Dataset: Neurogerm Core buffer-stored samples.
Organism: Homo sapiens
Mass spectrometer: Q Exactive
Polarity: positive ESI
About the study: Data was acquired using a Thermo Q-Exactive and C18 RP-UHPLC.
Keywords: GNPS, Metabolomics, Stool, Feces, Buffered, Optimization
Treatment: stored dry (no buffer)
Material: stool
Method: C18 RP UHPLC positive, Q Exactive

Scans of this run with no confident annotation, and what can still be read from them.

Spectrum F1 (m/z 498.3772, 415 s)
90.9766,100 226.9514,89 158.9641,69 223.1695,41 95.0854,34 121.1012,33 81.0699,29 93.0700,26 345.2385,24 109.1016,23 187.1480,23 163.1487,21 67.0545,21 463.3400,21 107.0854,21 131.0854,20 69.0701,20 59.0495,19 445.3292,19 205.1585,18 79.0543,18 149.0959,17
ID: Precursor loses H2O + NH3 to 463.3400. Fragments with one fitting formula: 163.1487 C12H19+, 121.1012 C9H13+, 109.1016 C8H13+, 107.0854 C8H11+, 95.0854 C7H11+, 93.0700 C7H9+, 81.0699 C6H9+, 67.0545 C5H7+. No confident formula. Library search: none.

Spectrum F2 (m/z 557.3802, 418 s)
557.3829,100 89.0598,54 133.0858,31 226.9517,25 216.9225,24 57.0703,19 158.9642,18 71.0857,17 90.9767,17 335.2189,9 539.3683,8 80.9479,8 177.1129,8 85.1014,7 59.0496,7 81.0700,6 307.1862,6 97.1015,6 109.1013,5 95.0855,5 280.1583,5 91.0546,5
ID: Precursor loses H2O to 539.3683. Fragments with one fitting formula: 109.1013 C8H13+, 97.1015 C7H13+, 89.0598 C4H9O2+, 85.1014 C6H13+, 81.0700 C6H9+, 71.0857 C5H11+, 59.0496 C3H7O+, 57.0703 C4H9+. Commonly read as 89.0598 (polyethylene glycol unit), though other structures fit. No confident formula. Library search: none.

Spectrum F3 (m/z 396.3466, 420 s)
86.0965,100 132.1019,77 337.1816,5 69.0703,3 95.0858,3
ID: Fragments: 132.1019 C6H14NO2+, 86.0965 C5H12N+. C24H46NO3+; most likely C24H45NO3 as [M+H]+. No structure assigned. Class: Carboxylic acids and derivatives.

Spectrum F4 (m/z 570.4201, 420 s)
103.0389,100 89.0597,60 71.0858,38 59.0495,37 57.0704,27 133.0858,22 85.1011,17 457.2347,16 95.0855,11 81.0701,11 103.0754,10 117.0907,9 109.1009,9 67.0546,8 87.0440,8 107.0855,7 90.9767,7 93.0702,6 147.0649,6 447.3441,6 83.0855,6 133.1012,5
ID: Peaks explained: 103.0389 C4H7O3+, 89.0597 C4H9O2+, 71.0858 C5H11+. Tentatively CCCCCCCCCCCCOCCOCCOCCOCCOCCOCCOCCOCC(=O)O or a related isomer (C28H56O10, [M+NH4]+). Class: Carboxylic acids and derivatives.
Ranked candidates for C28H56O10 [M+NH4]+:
CCCCCCCCCCCCOCCOCCOCCOCCOCCOCCOCCOCC(=O)O, p=0.51
none of these, p=0.49

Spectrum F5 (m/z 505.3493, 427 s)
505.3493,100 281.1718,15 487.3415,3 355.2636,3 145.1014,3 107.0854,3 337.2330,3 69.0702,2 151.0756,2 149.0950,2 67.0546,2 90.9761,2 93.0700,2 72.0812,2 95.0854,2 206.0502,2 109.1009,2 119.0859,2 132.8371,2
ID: Precursor loses H2O to 487.3415. Peaks explained: 487.3415 C28H48NaO5+, 337.2330 C18H34NaO4+, 281.1718 C14H26NaO4+, 145.1014 C11H13+, 107.0854 C8H11+, 69.0702 C5H9+. C28H50NaO6+; most likely C28H50O6 as [M+Na]+. No structure assigned.

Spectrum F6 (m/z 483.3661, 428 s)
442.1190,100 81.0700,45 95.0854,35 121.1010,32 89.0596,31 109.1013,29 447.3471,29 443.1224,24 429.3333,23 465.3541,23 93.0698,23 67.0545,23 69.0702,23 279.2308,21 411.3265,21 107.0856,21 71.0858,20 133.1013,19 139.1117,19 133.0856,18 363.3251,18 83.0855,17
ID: Precursor loses 2 H2O to 447.3471, 3 H2O to 429.3333. C28H51O6+; most likely C28H50O6 as [M+H]+. No structure assigned. This ion alone may not settle the call.

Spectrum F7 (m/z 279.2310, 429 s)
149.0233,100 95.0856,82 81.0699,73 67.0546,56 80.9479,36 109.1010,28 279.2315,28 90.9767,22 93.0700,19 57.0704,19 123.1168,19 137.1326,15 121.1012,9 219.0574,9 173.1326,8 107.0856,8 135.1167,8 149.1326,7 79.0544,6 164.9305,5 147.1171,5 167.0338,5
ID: Assigned ions: 109.1010 C8H13+, 95.0856 C7H11+, 81.0699 C6H9+, 67.0546 C5H7+. Composition C18H31O2+; not identified further. Class: Fatty Acyls.

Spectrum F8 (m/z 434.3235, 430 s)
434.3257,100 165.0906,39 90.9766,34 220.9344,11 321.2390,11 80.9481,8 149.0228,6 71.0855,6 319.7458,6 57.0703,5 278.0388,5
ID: Composition C24H45NNaO4+; not identified further. This ion alone may not settle the call.

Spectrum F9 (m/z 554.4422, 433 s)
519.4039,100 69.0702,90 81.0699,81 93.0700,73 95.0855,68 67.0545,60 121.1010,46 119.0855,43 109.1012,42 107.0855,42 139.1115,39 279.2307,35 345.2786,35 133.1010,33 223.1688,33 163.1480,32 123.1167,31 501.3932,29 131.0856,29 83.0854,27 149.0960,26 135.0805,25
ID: Precursor loses H2O + NH3 to 519.4039. Ion formula probably C32H60NO6+. A better scan would help confirm this.

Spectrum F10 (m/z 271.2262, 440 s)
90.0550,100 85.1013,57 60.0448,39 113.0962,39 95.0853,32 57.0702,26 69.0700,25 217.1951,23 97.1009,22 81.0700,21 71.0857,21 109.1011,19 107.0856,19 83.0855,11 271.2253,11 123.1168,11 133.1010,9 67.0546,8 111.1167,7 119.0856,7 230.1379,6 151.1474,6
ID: Precursor loses 3 H2O to 217.1951. Peaks explained: 113.0962 C7H13O+, 95.0853 C7H11+, 85.1013 C6H13+. Ion formula probably C16H31O3+.

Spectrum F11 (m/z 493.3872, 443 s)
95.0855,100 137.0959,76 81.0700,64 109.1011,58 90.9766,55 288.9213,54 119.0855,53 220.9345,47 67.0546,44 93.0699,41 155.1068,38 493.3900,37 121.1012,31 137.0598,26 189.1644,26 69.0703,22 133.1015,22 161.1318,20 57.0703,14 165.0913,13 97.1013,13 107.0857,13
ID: Formula candidates: C30H53O5+, score 0.59. If C30H53O5+: fragment formulas: 137.0959 C9H13O+, 119.0855 C9H11+, 109.1011 C8H13+, 95.0855 C7H11+, 81.0700 C6H9+, 67.0546 C5H7+. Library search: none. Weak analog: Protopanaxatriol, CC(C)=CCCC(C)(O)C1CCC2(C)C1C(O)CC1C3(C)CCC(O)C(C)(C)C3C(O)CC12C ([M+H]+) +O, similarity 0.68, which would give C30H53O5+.

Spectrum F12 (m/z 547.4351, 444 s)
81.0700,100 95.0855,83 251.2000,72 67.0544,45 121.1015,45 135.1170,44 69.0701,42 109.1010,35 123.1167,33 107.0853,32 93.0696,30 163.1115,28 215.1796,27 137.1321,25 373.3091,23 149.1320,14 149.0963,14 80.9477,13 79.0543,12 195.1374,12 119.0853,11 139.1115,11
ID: Assigned ions: 251.2000 C16H27O2+, 95.0855 C7H11+, 81.0700 C6H9+. Ion formula probably C34H59O5+.

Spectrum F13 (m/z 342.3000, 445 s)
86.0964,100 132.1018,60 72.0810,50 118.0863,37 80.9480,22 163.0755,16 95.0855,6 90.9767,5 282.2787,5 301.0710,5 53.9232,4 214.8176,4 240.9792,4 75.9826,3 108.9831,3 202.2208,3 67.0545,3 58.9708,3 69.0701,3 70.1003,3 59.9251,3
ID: Fragment formulas: 282.2787 C18H36NO+, 132.1018 C6H14NO2+, 118.0863 C5H12NO2+, 95.0855 C7H11+, 86.0964 C5H12N+, 72.0810 C4H10N+. Tentatively Leu-C14:0, CCCCCCCCCCCCCC(=O)NC(CC(C)C)C(=O)O or a related isomer (C20H39NO3, [M+H]+). Class: Carboxylic acids and derivatives.

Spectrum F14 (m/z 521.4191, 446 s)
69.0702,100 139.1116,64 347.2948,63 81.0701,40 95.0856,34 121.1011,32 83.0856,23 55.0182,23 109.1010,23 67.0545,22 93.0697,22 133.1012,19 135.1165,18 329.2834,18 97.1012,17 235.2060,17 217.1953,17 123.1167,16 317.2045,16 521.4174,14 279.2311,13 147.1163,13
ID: Assigned ions: 347.2948 C23H39O2+, 139.1116 C9H15O+, 121.1011 C9H13+, 95.0856 C7H11+, 81.0701 C6H9+, 69.0702 C5H9+. C32H57O5+; most likely C32H56O5 as [M+H]+. No structure assigned.

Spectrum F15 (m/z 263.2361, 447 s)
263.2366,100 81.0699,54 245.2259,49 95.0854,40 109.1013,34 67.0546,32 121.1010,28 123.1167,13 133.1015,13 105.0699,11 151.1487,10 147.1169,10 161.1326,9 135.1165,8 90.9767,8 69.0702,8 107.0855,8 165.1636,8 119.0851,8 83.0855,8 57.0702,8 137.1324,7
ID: Precursor loses H2O to 245.2259. Fragments: 245.2259 C18H29+, 81.0699 C6H9+. Composition C18H31O+; not identified further. Class: Fatty Acyls.

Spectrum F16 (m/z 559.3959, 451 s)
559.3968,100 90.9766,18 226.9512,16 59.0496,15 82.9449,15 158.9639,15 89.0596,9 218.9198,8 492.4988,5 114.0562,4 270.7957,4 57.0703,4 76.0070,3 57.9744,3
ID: Ion formula probably C32H56NaO6+. This ion alone may not settle the call.

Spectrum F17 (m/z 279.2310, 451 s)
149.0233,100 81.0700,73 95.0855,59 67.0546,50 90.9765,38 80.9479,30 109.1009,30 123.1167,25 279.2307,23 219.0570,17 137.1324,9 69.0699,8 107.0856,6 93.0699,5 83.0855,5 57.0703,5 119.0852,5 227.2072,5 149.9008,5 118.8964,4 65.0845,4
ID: Peaks explained: 109.1009 C8H13+, 95.0855 C7H11+, 81.0700 C6H9+, 67.0546 C5H7+. Ion formula probably C18H31O2+.

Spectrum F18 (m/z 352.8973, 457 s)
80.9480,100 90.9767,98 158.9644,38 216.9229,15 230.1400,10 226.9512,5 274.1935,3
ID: Likely inorganic or metal-containing ion.

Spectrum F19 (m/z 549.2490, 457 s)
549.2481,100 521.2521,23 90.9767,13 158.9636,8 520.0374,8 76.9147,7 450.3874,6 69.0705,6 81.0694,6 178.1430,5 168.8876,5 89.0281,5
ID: Fragments with one fitting formula: 81.0694 C6H9+, 69.0705 C5H9+. No confident formula. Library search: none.

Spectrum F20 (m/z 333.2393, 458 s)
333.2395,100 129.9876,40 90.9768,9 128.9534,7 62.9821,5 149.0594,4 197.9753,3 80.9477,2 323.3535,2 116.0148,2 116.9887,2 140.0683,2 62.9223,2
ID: Composition C19H34NaO3+; not identified further. This ion alone may not settle the call.

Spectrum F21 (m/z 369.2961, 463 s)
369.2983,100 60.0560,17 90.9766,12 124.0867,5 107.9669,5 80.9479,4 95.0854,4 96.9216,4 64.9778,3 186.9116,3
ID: Fragments with one fitting formula: 124.0867 C6H10N3+, 95.0854 C7H11+. No confident formula. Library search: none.

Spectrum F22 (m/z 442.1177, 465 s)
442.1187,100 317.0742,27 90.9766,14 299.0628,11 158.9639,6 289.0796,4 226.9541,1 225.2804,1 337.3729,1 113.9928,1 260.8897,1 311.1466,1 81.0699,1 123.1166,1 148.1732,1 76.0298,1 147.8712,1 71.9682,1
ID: Likely Dolutegravir, CC1CCOC2Cn3cc(C(=O)NCc4ccc(F)cc4F)c(=O)c(O)c3C(=O)N12 (C20H19F2N3O5, [M+Na]+). Class: Pyridines and derivatives.
Ranked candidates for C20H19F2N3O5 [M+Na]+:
Dolutegravir, CC1CCOC2Cn3cc(C(=O)NCc4ccc(F)cc4F)c(=O)c(O)c3C(=O)N12, p=0.77
CC1CCOC2Cn3cc(C(=O)NCc4c(F)cccc4F)c(=O)c(O)c3C(=O)N12, p=0.05
none of these, p=0.18
